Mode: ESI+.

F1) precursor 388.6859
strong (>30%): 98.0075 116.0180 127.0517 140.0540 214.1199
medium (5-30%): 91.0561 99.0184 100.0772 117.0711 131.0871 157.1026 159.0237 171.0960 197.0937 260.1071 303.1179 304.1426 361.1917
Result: Fragments with one fitting formula: 157.1026 C12H13+, 131.0871 C10H11+, 117.0711 C9H9+, 99.0184 C3H3N2O2+, 91.0561 C7H7+. Often a marker: 91.0561 (benzyl or tropylium); isomers are possible. Elutes at 317 s.

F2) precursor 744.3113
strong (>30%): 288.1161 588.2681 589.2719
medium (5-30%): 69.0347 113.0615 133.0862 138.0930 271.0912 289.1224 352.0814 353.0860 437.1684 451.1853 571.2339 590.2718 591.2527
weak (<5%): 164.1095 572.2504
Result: Fragments with one fitting formula: 113.0615 C6H9O2+. Tentative formulas, best first: C34H50NO17+ (97% of fragment height). Elutes at 333 s.

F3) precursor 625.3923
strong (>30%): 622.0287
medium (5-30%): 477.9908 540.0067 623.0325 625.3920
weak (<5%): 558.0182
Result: Tentative composition C32H58NaO10+. This ion alone may not settle the call. Some main peaks are unassigned, so the spectrum may be mixed. Elutes at 369 s.

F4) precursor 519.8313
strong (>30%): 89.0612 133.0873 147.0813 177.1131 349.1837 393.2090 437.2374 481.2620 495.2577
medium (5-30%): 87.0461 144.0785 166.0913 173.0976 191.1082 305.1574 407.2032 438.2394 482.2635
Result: Fragments with one fitting formula: 89.0612 C4H9O2+, 87.0461 C4H7O2+. Often a marker: 89.0612 (polyethylene glycol unit); isomers are possible. Elutes at 371 s.

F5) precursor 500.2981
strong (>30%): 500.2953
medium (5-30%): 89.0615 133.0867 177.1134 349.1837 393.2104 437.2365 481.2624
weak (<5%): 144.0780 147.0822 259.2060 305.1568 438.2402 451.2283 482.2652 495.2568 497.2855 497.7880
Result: Fragments with one fitting formula: 89.0615 C4H9O2+. Often a marker: 89.0615 (polyethylene glycol unit); isomers are possible. Elutes at 372 s.

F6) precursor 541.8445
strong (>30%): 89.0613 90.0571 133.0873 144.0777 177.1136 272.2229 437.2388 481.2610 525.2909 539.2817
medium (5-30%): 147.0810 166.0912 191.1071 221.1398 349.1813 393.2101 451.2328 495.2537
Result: Fragments with one fitting formula: 89.0613 C4H9O2+. Often a marker: 89.0613 (polyethylene glycol unit); isomers are possible. Elutes at 373 s.

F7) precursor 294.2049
strong (>30%): 294.2041 [precursor]
medium (5-30%): 112.0387 241.1470 266.1765 [C13H25NNaO3+ (C2H4 lost)] 267.1841 276.1942 [C15H27NNaO2+ (H2O lost)] 284.1912 285.1938
weak (<5%): 226.2549 282.1763 286.1942
Result: [M+Na]+ of C15H29NO3; probably N-Dodecanoyl-N-methylglycine, CCCCCCCCCCCC(=O)N(C)CC(=O)O or a near isomer. Class: Carboxylic acids and derivatives. (p = 0.85). Elutes at 375 s.
Possible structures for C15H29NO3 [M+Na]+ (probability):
- N-Dodecanoyl-N-methylglycine, CCCCCCCCCCCC(=O)N(C)CC(=O)O 0.85
- none of these 0.15

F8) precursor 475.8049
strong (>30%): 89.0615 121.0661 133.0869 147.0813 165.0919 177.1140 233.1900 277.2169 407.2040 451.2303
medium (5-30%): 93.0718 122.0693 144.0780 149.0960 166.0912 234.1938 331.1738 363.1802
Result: Fragments with one fitting formula: 93.0718 C7H9+, 89.0615 C4H9O2+. Often a marker: 89.0615 (polyethylene glycol unit); isomers are possible. Elutes at 394 s.

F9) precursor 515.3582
strong (>30%): 89.0612 121.0659 [C8H9O+] 133.0871 147.0816 [C10H11O+] 165.0921 [C10H13O2+] 233.1911 [C16H25O+] 277.2171 [C18H29O2+]
medium (5-30%): 122.0694 149.0972 [C10H13O+] 163.1134 [C11H15O+] 177.1151 209.1182 [C12H17O3+] 234.1947 278.2206 403.2329 [C20H35O8+]
weak (<5%): 135.0819 [C9H11O+] 166.0957
Result: Tentatively CC(C)(C)CC(C)(C)c1ccc(OCCOCCOCCOCCOCCOCCOCCO)cc1 (C28H50O8, [M+H]+). Class: Benzene and substituted derivatives. (p = 0.65). Elutes at 399 s.
Possible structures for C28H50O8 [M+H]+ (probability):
- CC(C)(C)CC(C)(C)c1ccc(OCCOCCOCCOCCOCCOCCOCCO)cc1 0.65
- CCCCCCCCc1ccc(OCCOCCOCCOCCOCCOCCOCCO)cc1 0.03
- none of these 0.32

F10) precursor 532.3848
strong (>30%): 89.0612 121.0661 [C8H9O+] 133.0873 165.0922 [C10H13O2+] 177.1135 233.1911 [C16H25O+ (*CCOc1ccc(C(C)(C)CC(C)(C)C)cc1)] 277.2172 [C18H29O2+ (*CCOCCOc1ccc(C(C)(C)CC(C)(C)C)cc1)] 403.2325 [C20H35O8+ (*c1ccc(OCCOCCOCCOCCOCCOCCOCCO)cc1)]
medium (5-30%): 147.0815 [C10H11O+] 149.0976 [C10H13O+] 166.0957 209.1186 [C12H17O3+] 234.1946 278.2203 321.2439 404.2367 515.3579 [C28H51O8+ (NH3 lost)] 516.3621
Result: Likely CC(C)(C)CC(C)(C)c1ccc(OCCOCCOCCOCCOCCOCCOCCO)cc1 (C28H50O8, [M+NH4]+). Class: Benzene and substituted derivatives. (p = 0.76). Elutes at 402 s.
Possible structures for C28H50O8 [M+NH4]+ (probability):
- CC(C)(C)CC(C)(C)c1ccc(OCCOCCOCCOCCOCCOCCOCCO)cc1 0.76
- none of these 0.24

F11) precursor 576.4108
strong (>30%): 89.0613 [C4H9O2+] 121.0660 [C8H9O+] 133.0871 165.0923 [C10H13O2+] 177.1134 [C8H17O4+] 233.1914 [C16H25O+] 277.2172 [C18H29O2+]
medium (5-30%): 147.0819 [C10H11O+] 149.0971 [C10H13O+] 209.1186 [C12H17O3+] 221.1390 [C10H21O5+] 234.1946 278.2205 321.2436 447.2585 [C22H39O9+] 559.3835 [C30H55O9+ (NH3 lost)] 560.3863 576.4098 [precursor]
Result: Tentatively Anapoe-X-114, CC(C)(C)CC(C)(C)c1ccc(OCCOCCOCCOCCOCCOCCOCCOCCO)cc1 (C30H54O9, [M+NH4]+). Class: Benzene and substituted derivatives. (p = 0.59). Elutes at 403 s.
Possible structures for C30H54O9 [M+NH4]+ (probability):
- Anapoe-X-114, CC(C)(C)CC(C)(C)c1ccc(OCCOCCOCCOCCOCCOCCOCCOCCO)cc1 0.59
- none of these 0.41

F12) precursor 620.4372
strong (>30%): 133.0873 233.1916 [C16H25O+] 277.2175 [C18H29O2+] 540.0076
medium (5-30%): 89.0610 [C4H9O2+] 121.0659 [C8H9O+] 147.0813 [C10H11O+] 165.0916 [C10H13O2+] 177.1137 [C8H17O4+] 278.2184 393.9705 413.9789 455.9875 475.9943 477.9916 558.0159 603.4097 [C32H59O10+ (NH3 lost)] 620.4359 [precursor]
Result: Composition C32H62NO10+; not identified further. Class: Benzene and substituted derivatives. (p = 1.00). Elutes at 405 s.

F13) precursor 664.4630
strong (>30%): 89.0612 [C4H9O2+] 133.0870 165.0925 [C10H13O2+] 177.1129 [C8H17O4+] 233.1912 [C16H25O+] 277.2169 [C18H29O2+] 664.4612 [precursor]
medium (5-30%): 121.0658 [C8H9O+] 147.0810 [C10H11O+] 149.0975 [C10H13O+] 191.1063 209.1167 221.1407 [C10H21O5+] 234.1961 278.2196 321.2466 [C20H33O3+] 647.4376 [C34H63O11+ (NH3 lost)] 648.4347 [C33H62NO11+ (CH4 lost)]
Result: Tentatively Oxtoxynol-10, CC(C)(C)CC(C)(C)c1ccc(OCCOCCOCCOCCOCCOCCOCCOCCOCCOCCO)cc1 (C34H62O11, [M+NH4]+). Class: Benzene and substituted derivatives. (p = 0.57). Elutes at 406 s.
Possible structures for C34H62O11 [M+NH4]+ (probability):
- Oxtoxynol-10, CC(C)(C)CC(C)(C)c1ccc(OCCOCCOCCOCCOCCOCCOCCOCCOCCOCCO)cc1 0.57
- CCCCCCCCc1ccc(OCCOCCOCCOCCOCCOCCOCCOCCOCCOCCO)cc1 0.10
- CCCCCC(C)(C)c1ccc(OCCOCCOCCOCCOCCOCCOCCOCCOCCOCCO)cc1 0.04
- none of these 0.29

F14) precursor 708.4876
strong (>30%): 89.0610 [C4H9O2+] 133.0873 177.1133 [C8H17O4+] 277.2173 [C18H29O2+] 291.2286 407.2056 683.4044
medium (5-30%): 121.0695 124.0801 135.0827 [C9H11O+] 166.0920 221.1386 [C10H21O5+] 233.1943 278.2185 451.2285 625.3859 683.7495 708.4919 [precursor]
Result: Likely formula C36H66O12 ([M+NH4]+, ion C36H70NO12+). A better scan would help confirm this. (p = 0.91). Elutes at 409 s.
Possible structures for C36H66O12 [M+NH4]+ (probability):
- Octoxynol-11, CC(C)(C)CC(C)(C)c1ccc(OCCOCCOCCOCCOCCOCCOCCOCCOCCOCCOCCO)cc1 0.46
- CCCCCCCCc1ccc(OCCOCCOCCOCCOCCOCCOCCOCCOCCOCCOCCO)cc1 0.10
- none of these 0.44

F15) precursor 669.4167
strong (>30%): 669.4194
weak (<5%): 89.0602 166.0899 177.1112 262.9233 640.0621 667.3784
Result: Tentative composition C34H62NaO11+. This ion alone may not settle the call. Elutes at 412 s.

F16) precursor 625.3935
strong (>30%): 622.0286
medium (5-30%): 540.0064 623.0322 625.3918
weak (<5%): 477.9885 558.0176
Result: Composition C32H58NaO10+; not identified further. This ion alone may not settle the call. Some main peaks are unassigned, so the spectrum may be mixed. Elutes at 412 s.

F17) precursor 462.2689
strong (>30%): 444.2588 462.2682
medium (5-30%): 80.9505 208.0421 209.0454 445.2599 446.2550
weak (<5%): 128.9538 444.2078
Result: Mass differences fit H2O to 444.2588. Tentative formulas, best first: C26H40NO4S+ (62% of fragment height). Elutes at 449 s.

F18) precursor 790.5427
strong (>30%): 790.5441 [precursor]
weak (<5%): 254.2136 [C15H28NO2+] 255.2142 [C19H27+] 298.2461 537.3372 [C30H50O6P+]
Result: Tentative composition C45H77NO8P+. A better scan would help confirm this. (p = 0.73). Elutes at 545 s.

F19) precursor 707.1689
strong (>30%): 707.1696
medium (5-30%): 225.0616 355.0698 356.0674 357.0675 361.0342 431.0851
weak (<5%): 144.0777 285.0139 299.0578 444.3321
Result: Likely siloxane background ion. A better scan would help confirm this. (p = 0.93). Elutes at 559 s.

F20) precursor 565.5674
strong (>30%): 282.2797 [C18H36NO+] 310.3114 [C20H40NO+]
medium (5-30%): 281.2974 [C18H37N2+] 283.2841 299.3071 [C18H39N2O+] 309.3249 311.3114 327.3391 [C20H43N2O+] 328.3457 565.5663 [precursor]
weak (<5%): 200.8579 300.3128
Result: [M+H]+ of C36H72N2O2; probably N-[2-(hexadecanoylamino)ethyl]octadecanamide, CCCCCCCCCCCCCCCCCC(=O)NCCNC(=O)CCCCCCCCCCCCCCC or a near isomer. Class: Fatty Acyls. (p = 0.73). Elutes at 560 s.
Possible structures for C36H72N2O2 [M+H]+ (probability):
- N-[2-(hexadecanoylamino)ethyl]octadecanamide, CCCCCCCCCCCCCCCCCC(=O)NCCNC(=O)CCCCCCCCCCCCCCC 0.73
- none of these 0.27

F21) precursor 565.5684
strong (>30%): 282.2813 [C18H36NO+] 310.3109 [C20H40NO+]
medium (5-30%): 281.2965 [C18H37N2+] 283.2838 299.3059 [C18H39N2O+] 300.3077 309.3283 [C20H41N2+] 311.3150 327.3389 [C20H43N2O+]
weak (<5%): 184.8912 565.5688 [precursor]
Result: [M+H]+ of C36H72N2O2; probably N-[2-(hexadecanoylamino)ethyl]octadecanamide, CCCCCCCCCCCCCCCCCC(=O)NCCNC(=O)CCCCCCCCCCCCCCC or a near isomer. Class: Fatty Acyls. (p = 0.73). Elutes at 561 s.
Possible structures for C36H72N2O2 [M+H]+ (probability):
- N-[2-(hexadecanoylamino)ethyl]octadecanamide, CCCCCCCCCCCCCCCCCC(=O)NCCNC(=O)CCCCCCCCCCCCCCC 0.73
- none of these 0.27

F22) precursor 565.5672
strong (>30%): 282.2806 [C18H36NO+] 310.3114 [C20H40NO+]
medium (5-30%): 281.2959 [C18H37N2+] 283.2837 299.3079 [C18H39N2O+] 300.3092 309.3277 [C20H41N2+] 311.3139 327.3376 [C20H43N2O+] 328.3417 565.5634
Result: [M+H]+ of C36H72N2O2; probably N-[2-(hexadecanoylamino)ethyl]octadecanamide, CCCCCCCCCCCCCCCCCC(=O)NCCNC(=O)CCCCCCCCCCCCCCC or a near isomer. Class: Fatty Acyls. (p = 0.73). Elutes at 566 s.
Possible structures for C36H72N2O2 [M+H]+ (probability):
- N-[2-(hexadecanoylamino)ethyl]octadecanamide, CCCCCCCCCCCCCCCCCC(=O)NCCNC(=O)CCCCCCCCCCCCCCC 0.73
- none of these 0.27

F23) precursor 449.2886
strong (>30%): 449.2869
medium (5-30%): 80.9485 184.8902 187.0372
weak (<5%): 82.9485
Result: Composition C24H42NaO6+; not identified further. This ion alone may not settle the call. Elutes at 579 s.

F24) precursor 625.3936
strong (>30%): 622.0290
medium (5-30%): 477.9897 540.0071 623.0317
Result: Tentative composition C32H58NaO10+. This ion alone may not settle the call. Some main peaks are unassigned, so the spectrum may be mixed. Elutes at 586 s.

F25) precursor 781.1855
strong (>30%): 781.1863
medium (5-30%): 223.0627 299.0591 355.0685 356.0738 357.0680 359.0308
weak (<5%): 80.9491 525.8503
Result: Likely siloxane background ion. (p = 0.95). Elutes at 586 s.

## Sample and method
Source: Homo sapiens
MS platform: maXis
Preparation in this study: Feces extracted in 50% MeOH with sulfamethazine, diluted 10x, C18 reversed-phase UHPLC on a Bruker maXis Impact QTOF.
Run details: extract: 50% methanol; treatment: with buffer; clinical group: HIV infection with opioid and methamphetamine addiction; method: C18 RP-UHPLC, Bruker maXis Impact; material: feces
Dataset: SEED - HNRC MIBI HIV fecal samples 04042019
Tags: CMI, SEED, HIV, fecal, Human
MassIVE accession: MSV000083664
